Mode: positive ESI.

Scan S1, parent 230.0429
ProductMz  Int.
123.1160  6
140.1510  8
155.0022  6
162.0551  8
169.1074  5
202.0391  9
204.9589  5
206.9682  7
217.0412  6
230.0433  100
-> Best ion formula, uncertain: C10H9NNaO4+. Another ion of the same compound would help confirm this. Retention 1.5 min.

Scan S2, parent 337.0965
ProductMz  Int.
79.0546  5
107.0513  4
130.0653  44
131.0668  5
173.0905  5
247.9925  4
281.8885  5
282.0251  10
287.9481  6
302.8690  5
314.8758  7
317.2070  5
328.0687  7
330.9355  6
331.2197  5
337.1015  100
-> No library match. No formula scored well. Small ions: 130.0653 C9H8N+, 79.0546 C6H7+. Often a marker: 130.0653 (indole methylene); isomers are possible. Retention 1.7 min.

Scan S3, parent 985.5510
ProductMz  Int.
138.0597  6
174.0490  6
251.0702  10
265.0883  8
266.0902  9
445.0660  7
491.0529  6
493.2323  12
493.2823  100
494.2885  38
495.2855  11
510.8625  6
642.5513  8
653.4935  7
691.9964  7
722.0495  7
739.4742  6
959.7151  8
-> Best ion formula, uncertain: C56H73N8O8+. Another ion of the same compound would help confirm this. Retention 2.5 min.
Annotated peaks: 251.0702 C16H11O3+; 265.0883 C6H13N6O6+

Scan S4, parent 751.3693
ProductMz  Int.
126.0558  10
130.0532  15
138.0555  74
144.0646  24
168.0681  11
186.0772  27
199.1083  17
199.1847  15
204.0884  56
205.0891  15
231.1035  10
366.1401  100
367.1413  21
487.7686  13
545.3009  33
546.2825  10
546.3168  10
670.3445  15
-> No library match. No formula scored well. Small ions: 138.0555 C7H8NO2+, 126.0558 C6H8NO2+. Retention 2.6 min.

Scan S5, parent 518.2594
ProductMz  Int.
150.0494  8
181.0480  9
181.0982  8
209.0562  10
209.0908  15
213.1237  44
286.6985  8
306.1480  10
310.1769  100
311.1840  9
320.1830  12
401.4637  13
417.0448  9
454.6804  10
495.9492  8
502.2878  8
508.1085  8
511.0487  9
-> Ion C25H36N5O7+, likely [M+H]+ of C25H35N5O7; structure open. A better scan would help confirm this. Retention 2.1 min.
Ranked candidates for C25H35N5O7 [M+H]+: O=C1CCC(C(=O)N2CCCC2C(=O)N2CCCC2C(=O)N2CCCC2C(=O)N2CCCC2C(=O)O)N1 (in silico): 15%; other: 85%
Annotated peaks: 181.0982 C9H13N2O2+; 209.0562 C9H9N2O4+; 213.1237 C10H17N2O3+; 306.1480 C20H20NO2+; 310.1769 C15H24N3O4+; 320.1830 C13H26N3O6+ (loss of C12H10N2O)

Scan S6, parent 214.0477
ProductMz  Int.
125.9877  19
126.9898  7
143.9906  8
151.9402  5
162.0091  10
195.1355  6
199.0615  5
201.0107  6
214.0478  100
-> Best ion formula, uncertain: C10H9NNaO3+. Another ion of the same compound would help confirm this. Retention 2.1 min.

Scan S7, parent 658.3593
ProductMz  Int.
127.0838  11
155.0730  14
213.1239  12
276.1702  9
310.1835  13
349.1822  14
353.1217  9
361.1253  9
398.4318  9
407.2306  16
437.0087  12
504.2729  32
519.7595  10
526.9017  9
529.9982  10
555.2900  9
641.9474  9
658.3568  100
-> The ion is C32H48N7O8+. A better scan would help confirm this. Retention 1.8 min.

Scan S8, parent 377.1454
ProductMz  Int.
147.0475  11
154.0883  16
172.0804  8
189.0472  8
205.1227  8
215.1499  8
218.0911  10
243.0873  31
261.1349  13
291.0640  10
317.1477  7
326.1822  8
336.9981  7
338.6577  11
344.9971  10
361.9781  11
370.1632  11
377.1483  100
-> The ion is C17H21N4O6+. A better scan would help confirm this. Retention 2.3 min.

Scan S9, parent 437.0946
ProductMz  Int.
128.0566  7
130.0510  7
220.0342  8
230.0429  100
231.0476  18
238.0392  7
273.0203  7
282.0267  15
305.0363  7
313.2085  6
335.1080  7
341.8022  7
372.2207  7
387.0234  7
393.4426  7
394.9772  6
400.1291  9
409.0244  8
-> Best ion formula, uncertain: C20H18N2NaO8+. A better scan would help confirm this. Retention 1.6 min.
Annotated peaks: 130.0510 C5H8NO3+; 230.0429 C10H9NNaO4+; 305.0363 C11H10N2NaO7+ (loss of C9H8O)

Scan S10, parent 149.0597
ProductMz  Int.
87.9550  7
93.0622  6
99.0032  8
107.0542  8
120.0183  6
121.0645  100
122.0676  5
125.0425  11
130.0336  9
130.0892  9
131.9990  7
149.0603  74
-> Ion C9H9O2+, likely [M+H]+ of C9H8O2; structure open. A better scan would help confirm this. Retention 2.4 min.
Annotated peaks: 121.0645 C8H9O+ (loss of CO); 149.0603 C9H9O2+ (precursor)

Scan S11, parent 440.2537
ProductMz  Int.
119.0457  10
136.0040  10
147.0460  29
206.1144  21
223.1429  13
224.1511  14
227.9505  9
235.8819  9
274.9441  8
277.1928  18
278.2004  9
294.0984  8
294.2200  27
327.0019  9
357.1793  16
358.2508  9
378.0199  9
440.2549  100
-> Ion C25H34N3O4+, likely [M+H]+ of C25H33N3O4; structure open. A better scan would help confirm this. Retention 2.5 min.
Ranked candidates for C25H33N3O4 [M+H]+: O=C(C=Cc1ccc(O)cc1)NCCCCNCCCNC(=O)CCc1ccc(O)cc1 (in silico): 12%; O=C(C=Cc1ccc(O)cc1)NCCCNCCCCNC(=O)CCc1ccc(O)cc1 (in silico): 4%; other: 84%
Annotated peaks: 119.0457 C3H7N2O3+; 206.1144 C7H16N3O4+; 223.1429 C12H19N2O2+; 224.1511 C12H20N2O2+•; 277.1928 C16H25N2O2+ (loss of C9H9NO2); 278.2004 C16H26N2O2+•; 294.0984 C17H14N2O3+•; 357.1793 C20H25N2O4+ (loss of C5H9N); 440.2549 C25H34N3O4+ (precursor)

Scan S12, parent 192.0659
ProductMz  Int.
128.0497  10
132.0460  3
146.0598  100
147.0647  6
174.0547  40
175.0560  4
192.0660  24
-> Likely (2-oxo-2,3-dihydro-1H-indol-3-yl)acetic acid, O=C(O)CC1C(O)=Nc2ccccc21 (C10H9NO3, [M+H]+). Retention 2.2 min.
Ranked candidates for C10H9NO3 [M+H]+: (2-oxo-2,3-dihydro-1H-indol-3-yl)acetic acid, O=C(O)CC1C(O)=Nc2ccccc21: 78%; 4-hydroxy-1,2-dihydroquinoline-2-carboxylic acid, O=C(O)C1C=C(O)c2ccccc2N1: 3%; other: 19%
Annotated peaks: 128.0497 C9H6N+ (loss of CH2O2 + H2O); 146.0598 C9H8NO+ (loss of CH2O2); 174.0547 C10H8NO2+ (loss of H2O); 192.0660 C10H10NO3+ (precursor)

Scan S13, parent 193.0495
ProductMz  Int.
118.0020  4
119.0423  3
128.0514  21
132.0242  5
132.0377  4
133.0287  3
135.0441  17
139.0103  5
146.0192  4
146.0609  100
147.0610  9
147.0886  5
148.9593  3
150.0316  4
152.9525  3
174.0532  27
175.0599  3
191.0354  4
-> Best ion formula, uncertain: C10H9O4+. Some main peaks are unassigned, so the spectrum may be mixed. Retention 2.1 min.

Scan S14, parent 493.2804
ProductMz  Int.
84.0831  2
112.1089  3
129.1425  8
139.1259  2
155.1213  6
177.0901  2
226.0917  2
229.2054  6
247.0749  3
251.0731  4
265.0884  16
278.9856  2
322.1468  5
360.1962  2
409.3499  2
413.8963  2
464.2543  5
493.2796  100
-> Best ion formula, uncertain: C28H37N4O4+. A better scan would help confirm this. Retention 2.4 min.

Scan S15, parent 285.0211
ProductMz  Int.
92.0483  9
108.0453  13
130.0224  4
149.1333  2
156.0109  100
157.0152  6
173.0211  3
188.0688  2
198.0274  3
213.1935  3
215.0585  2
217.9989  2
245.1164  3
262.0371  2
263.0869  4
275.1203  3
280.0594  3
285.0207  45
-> Likely Sulfachloropyridazine, Nc1ccc(S(=O)(=O)Nc2ccc(Cl)nn2)cc1 (C10H9ClN4O2S, [M+H]+). Retention 2.5 min.
Ranked candidates for C10H9ClN4O2S [M+H]+: Sulfachloropyridazine, Nc1ccc(S(=O)(=O)Nc2ccc(Cl)nn2)cc1: 72%; Sulfaclozine, Nc1ccc(S(=O)(=O)Nc2cncc(Cl)n2)cc1: 9%; other: 19%
Annotated peaks: 108.0453 C6H6NO+ (loss of C4H4ClN3OS); 156.0109 C6H6NO2S+ (*S(=O)(=O)c1ccc(N)cc1); 285.0207 C10H10ClN4O2S+ (precursor)

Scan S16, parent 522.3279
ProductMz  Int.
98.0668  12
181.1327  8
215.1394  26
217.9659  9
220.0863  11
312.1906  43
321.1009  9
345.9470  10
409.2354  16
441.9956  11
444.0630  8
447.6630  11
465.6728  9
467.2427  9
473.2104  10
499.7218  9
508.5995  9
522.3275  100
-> The ion is C26H44N5O6+. A better scan would help confirm this. Retention 2.5 min.

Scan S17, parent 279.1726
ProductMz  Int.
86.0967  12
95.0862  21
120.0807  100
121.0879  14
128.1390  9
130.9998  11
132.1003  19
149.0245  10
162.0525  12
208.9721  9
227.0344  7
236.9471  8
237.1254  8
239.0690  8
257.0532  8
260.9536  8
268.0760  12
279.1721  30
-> Ion C15H23N2O3+, likely [M+H]+ of C15H22N2O3; structure open. Likely class: Carboxylic acids and derivatives. Retention 2.5 min.
Annotated peaks: 86.0967 C5H12N+ (loss of C10H11NO3); 95.0862 C7H11+ (loss of C8H12N2O3); 120.0807 C8H10N+ (loss of C7H13NO3); 121.0879 C8H11N+•; 149.0245 C8H5O3+ (loss of C7H18N2); 279.1721 C15H23N2O3+ (precursor)

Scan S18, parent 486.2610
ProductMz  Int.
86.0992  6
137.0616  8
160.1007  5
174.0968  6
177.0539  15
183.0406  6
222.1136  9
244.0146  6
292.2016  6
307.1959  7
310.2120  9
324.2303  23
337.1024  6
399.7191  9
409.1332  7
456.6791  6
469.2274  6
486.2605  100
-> Best ion formula, uncertain: C26H36N3O6+. A better scan would help confirm this. Retention 2.6 min.

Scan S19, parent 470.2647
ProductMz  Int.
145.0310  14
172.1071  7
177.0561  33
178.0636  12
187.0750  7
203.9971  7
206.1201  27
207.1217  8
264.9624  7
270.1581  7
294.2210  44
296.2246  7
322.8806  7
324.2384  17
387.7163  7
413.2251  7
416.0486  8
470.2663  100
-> Best ion formula, uncertain: C26H36N3O5+. Retention 2.6 min.

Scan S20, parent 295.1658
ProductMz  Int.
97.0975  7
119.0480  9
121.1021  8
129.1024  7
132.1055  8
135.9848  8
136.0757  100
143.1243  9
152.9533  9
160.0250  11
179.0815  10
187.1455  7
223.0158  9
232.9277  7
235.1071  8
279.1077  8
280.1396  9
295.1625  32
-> [M+H]+ of C15H22N2O4; a weak lead is H-Tyr-Ile-OH, CCC(C)C(NC(=O)C(N)Cc1ccc(O)cc1)C(=O)O or something close to it. Likely class: Carboxylic acids and derivatives. Retention 1.9 min.
Annotated peaks: 121.1021 C9H13+ (loss of C6H10N2O4); 129.1024 C6H13N2O+ (loss of C9H10O3); 136.0757 C8H10NO+ (loss of C7H13NO3); 179.0815 C9H11N2O2+ (loss of C6H12O2); 187.1455 C9H19N2O2+ (loss of C6H4O2); 235.1071 C12H15N2O3+ (loss of C3H8O); 295.1625 C15H23N2O4+ (precursor)

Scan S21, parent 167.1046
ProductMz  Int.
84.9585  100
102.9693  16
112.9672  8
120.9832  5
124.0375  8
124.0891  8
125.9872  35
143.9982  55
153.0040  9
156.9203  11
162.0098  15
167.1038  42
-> Likely inorganic or metal-containing ion. A better scan would help confirm this. Retention 2.5 min.

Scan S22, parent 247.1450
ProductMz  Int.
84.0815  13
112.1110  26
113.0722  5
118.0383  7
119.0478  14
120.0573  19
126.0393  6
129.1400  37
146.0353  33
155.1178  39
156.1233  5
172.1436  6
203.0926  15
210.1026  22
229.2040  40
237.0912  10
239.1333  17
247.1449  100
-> Best ion formula, uncertain: C14H19N2O2+. A better scan would help confirm this. Retention 2.5 min.

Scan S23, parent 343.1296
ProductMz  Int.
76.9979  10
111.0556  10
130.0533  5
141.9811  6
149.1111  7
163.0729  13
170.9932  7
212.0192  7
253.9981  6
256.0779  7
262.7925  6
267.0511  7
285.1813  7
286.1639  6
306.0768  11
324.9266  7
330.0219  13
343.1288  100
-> Best ion formula, uncertain: C18H19N2O5+. A better scan would help confirm this. Retention 2.3 min.

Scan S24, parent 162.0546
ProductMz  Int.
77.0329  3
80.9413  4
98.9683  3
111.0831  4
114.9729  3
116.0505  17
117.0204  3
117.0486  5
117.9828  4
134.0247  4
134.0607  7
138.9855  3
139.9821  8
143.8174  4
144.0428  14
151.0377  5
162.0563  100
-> The ion is C9H8NO2+. Possibly formed in the source. Retention 1.5 min.

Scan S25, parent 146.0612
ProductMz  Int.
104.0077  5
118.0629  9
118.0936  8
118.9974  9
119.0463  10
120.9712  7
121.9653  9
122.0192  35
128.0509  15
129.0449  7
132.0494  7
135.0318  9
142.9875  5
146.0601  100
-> Best ion formula, uncertain: C9H8NO+. A better scan would help confirm this. Retention 2.2 min.

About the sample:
Organism or sample type: Homo sapiens
Acquired on: impact
Preparation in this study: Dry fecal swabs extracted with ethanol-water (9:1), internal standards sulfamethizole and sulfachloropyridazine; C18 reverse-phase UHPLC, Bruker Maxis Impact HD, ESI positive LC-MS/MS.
Sample: extract: ethanol-water (9:1); method: C18 reverse phase, ESI positive, Maxis Impact HD; clinical group: healthy; time: day 12; material: feces
Study: Malawi Legume Study
